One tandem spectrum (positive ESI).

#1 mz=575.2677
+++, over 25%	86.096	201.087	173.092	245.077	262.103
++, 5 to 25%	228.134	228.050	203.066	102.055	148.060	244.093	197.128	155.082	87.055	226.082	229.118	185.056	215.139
Tentative composition C23H39N6O11+. This spectrum alone may not be enough to confirm it. Estimated probability 0.57. RT 2.3 min.
Assigned peaks: 262.103 C9H16N3O6+ | 245.077 C9H13N2O6+ | 244.093 C9H14N3O5+ | 229.118 C10H17N2O4+ | 228.134 C10H18N3O3+ | 228.050 C9H10NO6+ | 226.082 C9H12N3O4+ | 215.139 C10H19N2O3+ | 203.066 C7H11N2O5+ | 201.087 C8H13N2O4+ | 197.128 C10H17N2O2+ | 185.056 C7H9N2O4+ | 173.092 C7H13N2O3+ | 155.082 C7H11N2O2+ | 148.060 C5H10NO4+ | 102.055 C4H8NO2+ | 87.055 C3H7N2O+ | 86.096 C5H12N+

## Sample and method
Organism listed for the study: Mammalia
MS platform: Q Exactive
Extract: 50% methanol
Method: LC-MS/MS, Q Exactive, DDA
Material: in vitro digested food
Project: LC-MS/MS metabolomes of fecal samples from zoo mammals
Keywords: Feces
